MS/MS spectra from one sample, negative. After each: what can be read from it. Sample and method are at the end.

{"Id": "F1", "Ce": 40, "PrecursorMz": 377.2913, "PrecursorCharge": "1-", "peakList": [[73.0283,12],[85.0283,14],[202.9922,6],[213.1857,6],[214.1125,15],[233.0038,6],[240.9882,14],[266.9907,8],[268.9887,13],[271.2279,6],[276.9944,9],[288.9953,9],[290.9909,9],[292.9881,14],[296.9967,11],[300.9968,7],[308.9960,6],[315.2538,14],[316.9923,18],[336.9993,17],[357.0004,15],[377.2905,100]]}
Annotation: No annotation. The spectrum may be mixed. Retention time: 370 s.

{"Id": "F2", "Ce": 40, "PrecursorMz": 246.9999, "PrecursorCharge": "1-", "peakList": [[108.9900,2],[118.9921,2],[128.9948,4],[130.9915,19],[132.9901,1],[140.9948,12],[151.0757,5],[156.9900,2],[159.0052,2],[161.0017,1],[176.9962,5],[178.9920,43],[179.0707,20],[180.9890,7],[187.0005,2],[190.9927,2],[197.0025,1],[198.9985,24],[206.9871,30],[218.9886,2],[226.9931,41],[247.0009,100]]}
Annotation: Losses from the precursor: HF to 226.9931. Retention time: 374 s.

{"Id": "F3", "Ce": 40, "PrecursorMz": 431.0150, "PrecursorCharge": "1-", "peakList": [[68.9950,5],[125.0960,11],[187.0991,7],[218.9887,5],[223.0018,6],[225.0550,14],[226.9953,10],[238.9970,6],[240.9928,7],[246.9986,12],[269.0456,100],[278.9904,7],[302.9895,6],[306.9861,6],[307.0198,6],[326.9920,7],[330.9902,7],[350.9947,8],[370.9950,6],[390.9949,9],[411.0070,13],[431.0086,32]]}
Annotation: Unknown. The spectrum may be mixed. Retention time: 370 s.

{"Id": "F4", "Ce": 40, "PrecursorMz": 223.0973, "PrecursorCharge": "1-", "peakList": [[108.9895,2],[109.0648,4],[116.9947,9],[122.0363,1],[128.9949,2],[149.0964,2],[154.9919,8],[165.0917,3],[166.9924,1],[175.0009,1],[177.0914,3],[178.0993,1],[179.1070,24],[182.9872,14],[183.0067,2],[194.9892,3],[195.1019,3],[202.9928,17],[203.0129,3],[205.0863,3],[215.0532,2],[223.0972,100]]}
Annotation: Ion formula C12H15O4-; adduct and structure open. Retention time: 368 s.

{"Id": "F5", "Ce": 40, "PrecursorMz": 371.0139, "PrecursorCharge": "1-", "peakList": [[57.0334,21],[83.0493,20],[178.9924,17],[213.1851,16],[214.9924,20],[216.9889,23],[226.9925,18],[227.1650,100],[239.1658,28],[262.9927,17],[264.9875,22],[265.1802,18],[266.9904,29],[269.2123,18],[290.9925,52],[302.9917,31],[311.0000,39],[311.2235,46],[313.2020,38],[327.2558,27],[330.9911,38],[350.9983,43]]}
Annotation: Unknown. The spectrum may be mixed. Retention time: 375 s.

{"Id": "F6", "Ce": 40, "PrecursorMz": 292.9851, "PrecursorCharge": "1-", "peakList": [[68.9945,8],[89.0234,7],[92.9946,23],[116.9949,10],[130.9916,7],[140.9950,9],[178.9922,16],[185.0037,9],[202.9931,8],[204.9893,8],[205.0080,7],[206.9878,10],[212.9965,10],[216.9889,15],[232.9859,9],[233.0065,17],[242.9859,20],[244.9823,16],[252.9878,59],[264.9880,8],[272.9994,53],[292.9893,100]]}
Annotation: Unknown. The spectrum may be mixed. Retention time: 370 s.

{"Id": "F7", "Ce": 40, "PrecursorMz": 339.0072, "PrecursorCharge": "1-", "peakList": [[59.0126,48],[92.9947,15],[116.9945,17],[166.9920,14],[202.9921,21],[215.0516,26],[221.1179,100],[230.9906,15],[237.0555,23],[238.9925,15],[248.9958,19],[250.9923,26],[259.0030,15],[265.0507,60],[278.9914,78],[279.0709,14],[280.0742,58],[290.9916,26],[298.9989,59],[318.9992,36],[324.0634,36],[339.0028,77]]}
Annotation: Losses from the precursor: HF to 318.9992. The spectrum may be mixed. Retention time: 367 s.

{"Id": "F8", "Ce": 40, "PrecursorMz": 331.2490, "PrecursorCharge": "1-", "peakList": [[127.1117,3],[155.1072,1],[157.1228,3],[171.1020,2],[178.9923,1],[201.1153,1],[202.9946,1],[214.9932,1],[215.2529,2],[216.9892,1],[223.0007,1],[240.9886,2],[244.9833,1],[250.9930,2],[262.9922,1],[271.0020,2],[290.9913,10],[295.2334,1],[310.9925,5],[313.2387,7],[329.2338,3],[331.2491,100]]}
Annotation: No annotation. Retention time: 375 s.

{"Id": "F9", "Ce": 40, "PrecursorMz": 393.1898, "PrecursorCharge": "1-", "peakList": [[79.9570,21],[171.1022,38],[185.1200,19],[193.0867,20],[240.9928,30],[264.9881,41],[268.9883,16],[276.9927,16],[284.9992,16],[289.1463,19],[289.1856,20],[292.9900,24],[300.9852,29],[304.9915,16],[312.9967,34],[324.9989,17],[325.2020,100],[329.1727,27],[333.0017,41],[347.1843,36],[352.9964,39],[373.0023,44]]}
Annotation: No annotation. The spectrum may be mixed. Retention time: 366 s.

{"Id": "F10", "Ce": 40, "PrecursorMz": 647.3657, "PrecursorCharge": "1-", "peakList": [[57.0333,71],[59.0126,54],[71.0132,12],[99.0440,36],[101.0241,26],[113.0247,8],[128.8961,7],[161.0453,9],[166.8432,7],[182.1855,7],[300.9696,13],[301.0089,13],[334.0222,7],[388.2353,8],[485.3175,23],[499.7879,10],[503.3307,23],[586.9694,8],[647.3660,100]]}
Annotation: No annotation. Retention time: 366 s.

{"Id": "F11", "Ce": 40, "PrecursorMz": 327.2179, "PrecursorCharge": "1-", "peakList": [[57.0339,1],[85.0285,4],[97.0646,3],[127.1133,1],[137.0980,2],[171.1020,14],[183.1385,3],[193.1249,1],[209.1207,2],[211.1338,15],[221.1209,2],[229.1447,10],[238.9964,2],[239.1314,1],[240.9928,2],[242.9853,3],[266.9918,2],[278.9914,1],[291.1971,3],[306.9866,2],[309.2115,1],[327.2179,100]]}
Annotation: Not annotated. Retention time: 374 s.

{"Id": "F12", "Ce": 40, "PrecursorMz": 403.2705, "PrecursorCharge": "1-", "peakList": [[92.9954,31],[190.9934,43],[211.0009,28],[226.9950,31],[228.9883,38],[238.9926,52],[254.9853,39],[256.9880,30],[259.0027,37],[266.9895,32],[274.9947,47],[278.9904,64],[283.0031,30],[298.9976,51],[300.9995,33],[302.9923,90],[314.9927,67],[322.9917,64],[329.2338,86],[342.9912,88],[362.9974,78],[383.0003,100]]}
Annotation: Tentative composition C21H39O7-. Another ion of the same compound would help confirm this. Some main peaks are unassigned, so the spectrum may be mixed. The spectrum may be mixed. Retention time: 374 s.

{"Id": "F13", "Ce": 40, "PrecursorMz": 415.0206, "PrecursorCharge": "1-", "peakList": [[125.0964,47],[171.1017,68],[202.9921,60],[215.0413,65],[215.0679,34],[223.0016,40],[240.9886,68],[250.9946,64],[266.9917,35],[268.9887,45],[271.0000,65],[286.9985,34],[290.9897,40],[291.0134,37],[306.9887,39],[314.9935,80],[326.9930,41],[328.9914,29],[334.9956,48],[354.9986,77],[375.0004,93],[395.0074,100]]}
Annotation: No confident match or formula. The spectrum may be mixed. Retention time: 375 s.

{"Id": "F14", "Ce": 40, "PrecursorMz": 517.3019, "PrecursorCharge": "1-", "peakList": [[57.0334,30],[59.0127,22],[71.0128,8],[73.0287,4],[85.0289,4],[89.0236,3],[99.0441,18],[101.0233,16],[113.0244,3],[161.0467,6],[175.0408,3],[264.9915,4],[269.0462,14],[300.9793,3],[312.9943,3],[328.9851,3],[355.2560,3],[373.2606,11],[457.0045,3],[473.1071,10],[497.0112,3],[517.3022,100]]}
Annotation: No annotation. Retention time: 368 s.

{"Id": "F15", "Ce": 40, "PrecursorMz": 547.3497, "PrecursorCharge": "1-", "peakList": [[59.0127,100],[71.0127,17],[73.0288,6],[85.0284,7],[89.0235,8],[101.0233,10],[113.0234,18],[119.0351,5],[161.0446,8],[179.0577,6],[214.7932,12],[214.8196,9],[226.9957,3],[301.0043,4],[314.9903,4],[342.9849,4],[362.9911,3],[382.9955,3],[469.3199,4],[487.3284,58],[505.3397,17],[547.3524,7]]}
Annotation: Formula candidates: C29H47N4O6-, score 0.24. Retention time: 369 s.

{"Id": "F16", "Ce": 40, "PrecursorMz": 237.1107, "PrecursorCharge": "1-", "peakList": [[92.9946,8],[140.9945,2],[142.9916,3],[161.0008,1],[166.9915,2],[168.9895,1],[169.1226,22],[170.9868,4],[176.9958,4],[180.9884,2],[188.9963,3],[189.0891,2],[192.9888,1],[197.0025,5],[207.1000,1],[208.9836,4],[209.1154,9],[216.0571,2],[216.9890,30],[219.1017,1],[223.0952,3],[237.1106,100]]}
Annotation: Ion formula C11H18NaO4-; adduct and structure open. Another ion of the same compound would help confirm this. The spectrum may be mixed. Retention time: 372 s.

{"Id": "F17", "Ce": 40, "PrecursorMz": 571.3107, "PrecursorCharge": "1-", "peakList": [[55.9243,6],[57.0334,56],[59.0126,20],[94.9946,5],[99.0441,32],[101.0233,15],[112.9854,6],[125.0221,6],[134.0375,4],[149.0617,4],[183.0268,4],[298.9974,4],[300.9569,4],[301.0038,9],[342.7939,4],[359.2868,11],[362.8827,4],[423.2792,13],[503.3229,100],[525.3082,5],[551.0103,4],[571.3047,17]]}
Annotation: Tentative composition C27H48NaO11-. Another ion of the same compound would help confirm this. Retention time: 376 s.

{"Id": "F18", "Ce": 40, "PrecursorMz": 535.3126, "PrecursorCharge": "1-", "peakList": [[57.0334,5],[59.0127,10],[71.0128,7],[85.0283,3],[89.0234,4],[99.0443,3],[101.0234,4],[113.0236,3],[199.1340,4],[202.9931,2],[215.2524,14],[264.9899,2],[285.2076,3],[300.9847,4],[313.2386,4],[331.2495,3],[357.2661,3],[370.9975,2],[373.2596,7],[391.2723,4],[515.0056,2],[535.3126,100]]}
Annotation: Not annotated. Retention time: 367 s.

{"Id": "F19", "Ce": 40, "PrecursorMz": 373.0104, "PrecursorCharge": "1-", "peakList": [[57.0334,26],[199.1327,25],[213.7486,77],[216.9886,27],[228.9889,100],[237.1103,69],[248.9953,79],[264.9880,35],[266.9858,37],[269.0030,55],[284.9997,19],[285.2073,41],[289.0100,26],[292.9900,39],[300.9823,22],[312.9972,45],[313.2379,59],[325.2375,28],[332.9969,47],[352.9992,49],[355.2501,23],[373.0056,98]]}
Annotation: No annotation. The spectrum may be mixed. Retention time: 372 s.

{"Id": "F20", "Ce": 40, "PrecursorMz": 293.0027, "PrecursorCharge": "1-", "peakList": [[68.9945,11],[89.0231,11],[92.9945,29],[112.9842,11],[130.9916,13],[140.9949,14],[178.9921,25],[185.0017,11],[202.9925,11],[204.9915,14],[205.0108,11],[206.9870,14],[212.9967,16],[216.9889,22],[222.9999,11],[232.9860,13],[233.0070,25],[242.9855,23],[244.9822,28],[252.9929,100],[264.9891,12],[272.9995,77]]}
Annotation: Likely metal adduct ion. Estimated probability 0.55. The spectrum may be mixed. Retention time: 371 s.

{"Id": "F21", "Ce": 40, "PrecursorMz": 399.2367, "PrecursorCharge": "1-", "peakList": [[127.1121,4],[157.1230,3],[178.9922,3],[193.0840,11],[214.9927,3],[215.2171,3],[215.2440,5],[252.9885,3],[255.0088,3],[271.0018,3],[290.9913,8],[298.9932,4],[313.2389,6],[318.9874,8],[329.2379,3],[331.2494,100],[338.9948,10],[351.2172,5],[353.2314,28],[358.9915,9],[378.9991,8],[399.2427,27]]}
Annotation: Ion formula C19H36NaO7-; adduct and structure open. Another ion of the same compound would help confirm this. The spectrum may be mixed. Retention time: 376 s.

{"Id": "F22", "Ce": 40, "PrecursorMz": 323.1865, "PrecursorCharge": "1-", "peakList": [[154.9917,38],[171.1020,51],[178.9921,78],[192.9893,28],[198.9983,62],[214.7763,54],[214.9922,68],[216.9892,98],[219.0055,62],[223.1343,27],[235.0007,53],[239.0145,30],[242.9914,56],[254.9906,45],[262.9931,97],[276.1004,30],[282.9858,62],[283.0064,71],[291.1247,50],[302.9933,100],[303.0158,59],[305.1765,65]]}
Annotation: Tentative composition C18H27O5-. Another ion of the same compound would help confirm this. Some main peaks are unassigned, so the spectrum may be mixed. The spectrum may be mixed. Retention time: 366 s.

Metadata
Source: Triticum aestivum
Mass spectrometer: Thermo Q Exactive HF-X Orbitrap
Strain: Zhoumai 22
Method: negative polarity, C18
Extract: 80% methanol
Material: grain
This injection: cultivar: ZM22; chromatography: Reversed phase; Thermo Hypersil GOLD C18 (100 x 2.1mm, 1.9um)
Dataset: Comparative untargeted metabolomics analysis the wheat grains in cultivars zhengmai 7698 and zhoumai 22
